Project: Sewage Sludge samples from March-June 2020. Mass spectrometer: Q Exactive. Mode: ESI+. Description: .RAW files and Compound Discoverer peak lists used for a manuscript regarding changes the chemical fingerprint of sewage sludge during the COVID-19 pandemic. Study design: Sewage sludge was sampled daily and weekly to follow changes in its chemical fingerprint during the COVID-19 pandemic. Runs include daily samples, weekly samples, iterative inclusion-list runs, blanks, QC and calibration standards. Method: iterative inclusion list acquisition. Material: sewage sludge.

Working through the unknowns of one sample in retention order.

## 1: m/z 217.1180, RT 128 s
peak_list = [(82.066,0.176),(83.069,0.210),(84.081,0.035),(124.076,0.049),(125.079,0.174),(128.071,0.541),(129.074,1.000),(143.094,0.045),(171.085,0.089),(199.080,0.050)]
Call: Ion formula C9H17N2O4+; adduct and structure open. This scan alone may not settle the call.

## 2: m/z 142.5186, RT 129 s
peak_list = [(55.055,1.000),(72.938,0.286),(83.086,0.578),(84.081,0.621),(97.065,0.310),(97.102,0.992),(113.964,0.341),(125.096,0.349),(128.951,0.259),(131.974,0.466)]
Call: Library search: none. No formula scored well.

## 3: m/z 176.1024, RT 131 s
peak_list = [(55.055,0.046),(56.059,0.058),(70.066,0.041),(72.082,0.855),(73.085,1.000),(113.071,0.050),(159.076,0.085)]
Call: Best ion formula, uncertain: C6H14N3O3+. This scan alone may not settle the call. Some main peaks are unassigned, so the spectrum may be mixed.

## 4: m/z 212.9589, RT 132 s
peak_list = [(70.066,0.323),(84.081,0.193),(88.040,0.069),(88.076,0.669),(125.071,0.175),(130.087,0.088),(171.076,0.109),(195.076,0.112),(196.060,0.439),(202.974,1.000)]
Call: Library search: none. No formula scored well.

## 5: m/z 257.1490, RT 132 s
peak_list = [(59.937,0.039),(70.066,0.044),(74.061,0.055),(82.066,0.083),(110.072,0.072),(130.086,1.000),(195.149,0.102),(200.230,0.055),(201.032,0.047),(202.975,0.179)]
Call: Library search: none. Ranked ion formulas (unconfirmed): C12H21N2O4+ (54% of fragment height). By mass alone: 130.086 C6H12NO2+, 110.072 C5H8N3+, 82.066 C5H8N+.

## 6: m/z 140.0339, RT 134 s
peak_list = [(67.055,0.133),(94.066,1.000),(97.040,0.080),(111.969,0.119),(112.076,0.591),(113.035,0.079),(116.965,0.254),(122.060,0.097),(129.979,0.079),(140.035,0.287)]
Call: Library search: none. No formula scored well.

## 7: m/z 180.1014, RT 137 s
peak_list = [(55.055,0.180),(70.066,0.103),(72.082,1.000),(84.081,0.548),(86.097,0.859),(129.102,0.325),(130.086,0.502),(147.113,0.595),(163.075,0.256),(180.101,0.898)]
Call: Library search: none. No formula scored well. Mass differences fit NH3 to 163.075. By mass alone: 86.097 C5H12N+, 84.081 C5H10N+. Possible markers: 86.097 (leucine or isoleucine immonium), 84.081 (lysine or pipecolate immonium).

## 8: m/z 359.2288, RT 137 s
peak_list = [(70.066,0.539,"C4H8N+"),(72.081,0.478,"C4H10N+"),(84.045,0.292,"C4H6NO+"),(84.081,0.434,"C5H10N+"),(86.097,1.000,"C5H12N+"),(116.071,0.722,"C5H10NO2+"),(129.103,0.306,"C6H13N2O+"),(130.050,0.416,"C5H8NO3+"),(147.077,0.457,"C5H11N2O3+"),(185.165,0.403,"C10H21N2O+")]
Call: Best ion formula, uncertain: C16H31N4O5+. Confidence 0.62.
Chance of each structure for C16H30N4O5 [M+H]+: Val-Ile-Gln, CCC(C)C(NC(=O)C(N)C(C)C)C(=O)NC(CCC(N)=O)C(=O)O: 0.16 | Leu-Val-Gln, CC(C)CC(N)C(=O)NC(C(=O)NC(CCC(N)=O)C(=O)O)C(C)C: 0.13 | Ile-Val-Gln, CCC(C)C(N)C(=O)NC(C(=O)NC(CCC(N)=O)C(=O)O)C(C)C: 0.10 | none of these: 0.61

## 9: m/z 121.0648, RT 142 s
peak_list = [(72.938,0.285),(79.055,0.322,"C6H7+ loss of C2H2O"),(81.070,0.191),(90.948,0.294),(95.050,1.000,"C6H7O+ loss of C2H2"),(95.086,0.115),(100.025,0.272),(105.037,0.103),(108.959,0.190),(118.035,0.224)]
Call: Ion formula C8H9O+; adduct and structure open. This scan alone may not settle the call. Confidence 0.98.

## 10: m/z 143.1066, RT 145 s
peak_list = [(55.055,0.958,"C4H7+ loss of C4H8O2"),(55.935,0.160),(56.966,0.259),(83.086,0.711,"C6H11+ loss of C2H4O2"),(97.065,0.250,"C6H9O+ loss of C2H6O"),(97.085,0.300),(97.102,1.000,"C7H13+ loss of CH2O2"),(120.024,0.163),(125.096,0.399,"C8H13O+ loss of H2O"),(143.106,0.153,"C8H15O2+ precursor")]
Call: [M+H]+ of C8H14O2; a weak lead is gamma-Octanolactone, CCCCC1CCC(=O)O1 or something close to it. Class: Lactones. Confidence 0.66.
Chance of each structure for C8H14O2 [M+H]+: gamma-Octanolactone, CCCCC1CCC(=O)O1: 0.49 | CCCC1CCCC(=O)O1: 0.17 | none of these: 0.34

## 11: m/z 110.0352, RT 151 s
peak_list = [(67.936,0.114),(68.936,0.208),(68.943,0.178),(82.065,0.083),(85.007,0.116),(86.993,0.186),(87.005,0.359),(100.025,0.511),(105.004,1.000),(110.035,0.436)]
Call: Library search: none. No formula scored well.

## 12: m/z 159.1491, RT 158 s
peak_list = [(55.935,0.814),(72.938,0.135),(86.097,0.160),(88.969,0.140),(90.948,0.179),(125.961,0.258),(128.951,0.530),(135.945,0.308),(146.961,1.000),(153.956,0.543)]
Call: [M+H]+ of C8H18N2O, probably C3:0 Cadaverine, CCC(=O)NCCCCCN. Some main peaks are unassigned, so the spectrum may be mixed.

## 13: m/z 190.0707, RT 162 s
peak_list = [(72.082,0.106,"C4H10N+"),(73.085,0.102),(84.045,0.273,"C4H6NO+"),(100.040,0.100,"C4H6NO2+ loss of C3H6O3"),(102.055,0.208,"C4H8NO2+ loss of C3H4O3"),(119.090,0.210),(130.050,1.000,"C5H8NO3+ loss of C2H4O2"),(144.066,0.161,"C6H10NO3+ loss of CH2O2"),(144.121,0.055),(148.060,0.124,"C5H10NO4+ loss of C2H2O")]
Call: Likely formula C7H11NO5 ([M+H]+, ion C7H12NO5+). Confidence 0.86.
Chance of each structure for C7H11NO5 [M+H]+: N-acetyl-dl-glutamic acid, CC(=O)NC(CCC(=O)O)C(=O)O: 0.25 | none of these: 0.75

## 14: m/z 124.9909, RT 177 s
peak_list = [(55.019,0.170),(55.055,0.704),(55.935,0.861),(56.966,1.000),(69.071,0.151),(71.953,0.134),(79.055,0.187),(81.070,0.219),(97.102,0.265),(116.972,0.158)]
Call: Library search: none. No formula scored well.

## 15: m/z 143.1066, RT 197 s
peak_list = [(55.055,0.896,"C4H7+ loss of C4H8O2"),(55.935,0.195),(69.071,0.138,"C5H9+ loss of C3H6O2"),(83.050,0.122,"C5H7O+ loss of C3H8O"),(83.086,0.604,"C6H11+ loss of C2H4O2"),(97.102,1.000,"C7H13+ loss of CH2O2"),(107.086,0.160,"C8H11+ loss of 2 H2O"),(120.024,0.139),(125.096,0.254,"C8H13O+ loss of H2O"),(128.951,0.179)]
Call: [M+H]+ of C8H14O2; a weak lead is gamma-Octanolactone, CCCCC1CCC(=O)O1 or something close to it. Confidence 0.67.
Chance of each structure for C8H14O2 [M+H]+: gamma-Octanolactone, CCCCC1CCC(=O)O1: 0.50 | CCCC1CCCC(=O)O1: 0.17 | none of these: 0.33

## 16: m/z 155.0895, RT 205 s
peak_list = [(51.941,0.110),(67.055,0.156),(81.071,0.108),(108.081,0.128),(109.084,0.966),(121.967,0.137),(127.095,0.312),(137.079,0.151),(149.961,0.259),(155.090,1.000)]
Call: Ion formula C8H12NO2+; adduct and structure open. What was isolated is the M+1 isotope of that ion.

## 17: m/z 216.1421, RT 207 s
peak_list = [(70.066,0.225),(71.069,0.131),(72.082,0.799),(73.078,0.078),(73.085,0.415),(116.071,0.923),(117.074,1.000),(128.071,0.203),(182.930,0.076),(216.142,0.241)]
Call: Ion formula C10H19N2O3+; adduct and structure open. What was isolated is the M+1 isotope of that ion. Confidence 0.98.

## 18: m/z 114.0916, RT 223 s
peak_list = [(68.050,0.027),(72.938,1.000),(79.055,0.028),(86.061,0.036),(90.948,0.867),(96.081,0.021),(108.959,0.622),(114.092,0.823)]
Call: Best ion formula, uncertain: C6H12NO+. Some main peaks are unassigned, so the spectrum may be mixed.

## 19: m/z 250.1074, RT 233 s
peak_list = [(70.066,1.000,"C4H8N+"),(161.810,0.059),(164.121,0.074),(250.107,0.282,"C13H16NO4+ precursor")]
Call: Best ion formula, uncertain: C13H16NO4+. Confidence 0.52.

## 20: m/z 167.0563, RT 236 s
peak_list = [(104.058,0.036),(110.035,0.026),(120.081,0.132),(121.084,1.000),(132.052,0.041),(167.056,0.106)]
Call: Best ion formula, uncertain: C6H7N4O2+. This scan alone may not settle the call. Some main peaks are unassigned, so the spectrum may be mixed.

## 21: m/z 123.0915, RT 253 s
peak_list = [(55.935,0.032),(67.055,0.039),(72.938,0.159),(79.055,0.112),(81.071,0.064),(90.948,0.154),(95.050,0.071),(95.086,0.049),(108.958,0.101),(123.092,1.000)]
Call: Best ion formula, uncertain: C7H11N2+. The call may need more than this one scan.

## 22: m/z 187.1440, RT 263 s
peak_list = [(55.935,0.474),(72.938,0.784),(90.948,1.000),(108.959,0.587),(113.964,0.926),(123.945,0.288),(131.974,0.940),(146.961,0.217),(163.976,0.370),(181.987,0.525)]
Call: Best ion formula, uncertain: C9H19N2O2+. Possibly formed in the source. Some main peaks are unassigned, so the spectrum may be mixed.

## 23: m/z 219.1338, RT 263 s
peak_list = [(60.045,1.000,"C2H6NO+"),(86.097,0.610,"C5H12N+"),(87.056,0.034),(128.107,0.028),(132.102,0.770,"C6H14NO2+ loss of C3H5NO2"),(173.128,0.424,"C8H17N2O2+ loss of CH2O2"),(201.123,0.091,"C9H17N2O3+ loss of H2O"),(219.134,0.249,"C9H19N2O4+ precursor")]
Call: [M+H]+ of C9H18N2O4; a weak lead is Serylleucine, CC(C)CC(NC(=O)C(N)CO)C(=O)O or something close to it. Confidence 0.65.
Chance of each structure for C9H18N2O4 [M+H]+: Serylleucine, CC(C)CC(NC(=O)C(N)CO)C(=O)O: 0.65 | Ser-Ile, CCC(C)C(NC(=O)C(N)CO)C(=O)O: 0.05 | none of these: 0.30

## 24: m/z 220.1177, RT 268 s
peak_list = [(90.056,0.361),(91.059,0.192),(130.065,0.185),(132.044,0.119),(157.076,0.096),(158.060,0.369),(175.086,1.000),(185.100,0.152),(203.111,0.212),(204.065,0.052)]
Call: Ion formula C9H18NO5+; adduct and structure open. This scan alone may not settle the call. Some main peaks are unassigned, so the spectrum may be mixed.

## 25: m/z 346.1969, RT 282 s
peak_list = [(55.055,0.044,"C4H7+"),(72.022,0.047),(72.082,0.812,"C4H10N+"),(86.097,1.000,"C5H12N+"),(185.165,0.447,"C10H21N2O+"),(213.160,0.335,"C11H21N2O2+"),(247.130,0.076,"C10H19N2O5+ loss of C5H9NO"),(346.196,0.085,"C15H28N3O6+ precursor")]
Call: Likely formula C15H27N3O6 ([M+H]+, ion C15H28N3O6+). This scan alone may not settle the call. Confidence 0.93.
Chance of each structure for C15H27N3O6 [M+H]+: Leu-Val-Asp, CC(C)CC(N)C(=O)NC(C(=O)NC(CC(=O)O)C(=O)O)C(C)C: 0.30 | Ile-Val-Asp, CCC(C)C(N)C(=O)NC(C(=O)NC(CC(=O)O)C(=O)O)C(C)C: 0.09 | none of these: 0.61

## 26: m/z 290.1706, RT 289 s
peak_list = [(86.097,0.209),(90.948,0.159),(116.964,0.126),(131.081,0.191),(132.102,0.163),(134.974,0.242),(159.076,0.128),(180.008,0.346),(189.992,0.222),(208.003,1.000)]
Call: Ion formula C12H24N3O5+; adduct and structure open. This ion alone may not settle the call. Some main peaks are unassigned, so the spectrum may be mixed.

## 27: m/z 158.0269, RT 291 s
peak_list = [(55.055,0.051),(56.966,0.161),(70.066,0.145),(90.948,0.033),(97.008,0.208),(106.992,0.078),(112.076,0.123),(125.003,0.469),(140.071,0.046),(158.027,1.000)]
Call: Best ion formula, uncertain: C6H8NO2S+. The call may need more than this one scan.

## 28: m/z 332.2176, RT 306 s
peak_list = [(72.082,0.388,"C4H10N+"),(74.926,0.061),(86.097,1.000,"C5H12N+"),(92.014,0.072),(130.050,0.069,"C5H8NO3+"),(150.023,0.066),(185.165,0.252,"C10H21N2O+"),(199.181,0.092,"C11H23N2O+"),(213.159,0.104),(227.177,0.072,"C12H23N2O2+")]
Call: Likely formula C15H29N3O5 ([M+H]+, ion C15H30N3O5+). Class: Polypeptides. Confidence 0.96.
Chance of each structure for C15H29N3O5 [M+H]+: Ile-Ile-Ser, CCC(C)C(N)C(=O)NC(C(=O)NC(CO)C(=O)O)C(C)CC: 0.09 | Ile-Leu-Ser, CCC(C)C(N)C(=O)NC(CC(C)C)C(=O)NC(CO)C(=O)O: 0.08 | Leu-Ile-Ser, CCC(C)C(NC(=O)C(N)CC(C)C)C(=O)NC(CO)C(=O)O: 0.07 | Leu-Leu-Ser, CC(C)CC(N)C(=O)NC(CC(C)C)C(=O)NC(CO)C(=O)O: 0.05 | none of these: 0.71

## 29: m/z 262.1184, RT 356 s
peak_list = [(109.063,0.049),(127.156,0.061),(130.065,0.202,"C9H8N+"),(132.081,0.317,"C9H10N+"),(144.081,0.732,"C10H10N+"),(159.092,0.879,"C10H11N2+"),(170.059,0.374),(203.082,0.123,"C11H11N2O2+ loss of C2H5NO"),(245.092,1.000),(262.119,0.098,"C13H16N3O3+ precursor")]
Call: [M+H]+ of C13H15N3O3: Trp-gly, NC(Cc1c[nH]c2ccccc12)C(=O)NCC(=O)O, or an isomer much like it. Confidence 0.91.
Chance of each structure for C13H15N3O3 [M+H]+: Trp-gly, NC(Cc1c[nH]c2ccccc12)C(=O)NCC(=O)O: 0.91 | none of these: 0.09

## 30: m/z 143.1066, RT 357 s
peak_list = [(55.055,0.799,"C4H7+ loss of C4H8O2"),(55.935,0.188),(69.071,0.169,"C5H9+ loss of C3H6O2"),(71.050,0.389,"C4H7O+ loss of C4H8O"),(83.086,0.678,"C6H11+ loss of C2H4O2"),(85.065,0.288,"C5H9O+ loss of C3H6O"),(97.102,1.000,"C7H13+ loss of CH2O2"),(107.086,0.270,"C8H11+ loss of 2 H2O"),(120.024,0.229),(125.096,0.562,"C8H13O+ loss of H2O")]
Call: [M+H]+ of C8H14O2; a weak lead is gamma-Octanolactone, CCCCC1CCC(=O)O1 or something close to it. Class: Lactones. Confidence 0.66.
Chance of each structure for C8H14O2 [M+H]+: gamma-Octanolactone, CCCCC1CCC(=O)O1: 0.49 | CCCC1CCCC(=O)O1: 0.17 | none of these: 0.34

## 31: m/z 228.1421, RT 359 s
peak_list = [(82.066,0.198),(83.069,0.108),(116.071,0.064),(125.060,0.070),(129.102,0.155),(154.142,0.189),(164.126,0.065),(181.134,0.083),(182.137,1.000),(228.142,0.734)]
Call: Ion formula C11H19N2O3+; adduct and structure open. What was isolated is the M+1 isotope of that ion.

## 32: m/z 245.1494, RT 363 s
peak_list = [(72.082,0.103,"C4H10N+"),(82.066,0.244,"C5H8N+"),(84.081,0.063,"C5H10N+"),(86.097,0.133,"C5H12N+"),(99.121,0.050),(128.071,0.100,"C6H10NO2+"),(153.139,0.191,"C9H17N2+ loss of C2H4O4"),(174.896,0.052),(181.134,1.000,"C10H17N2O+ loss of CH2O2 + H2O"),(227.139,0.706,"C11H19N2O3+ loss of H2O")]
Call: Likely formula C11H20N2O4 ([M+H]+, ion C11H21N2O4+). Class: Carboxylic acids and derivatives. Confidence 0.78.

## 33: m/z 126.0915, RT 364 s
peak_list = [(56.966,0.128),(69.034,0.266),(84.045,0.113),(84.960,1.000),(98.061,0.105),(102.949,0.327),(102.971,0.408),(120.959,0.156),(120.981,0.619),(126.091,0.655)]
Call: Best ion formula, uncertain: C7H12NO+. Possibly formed in the source. Some main peaks are unassigned, so the spectrum may be mixed.

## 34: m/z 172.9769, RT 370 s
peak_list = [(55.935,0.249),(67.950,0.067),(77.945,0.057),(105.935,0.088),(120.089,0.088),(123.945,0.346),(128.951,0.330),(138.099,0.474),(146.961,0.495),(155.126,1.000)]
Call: Likely inorganic or metal-containing ion. Confidence 0.65.
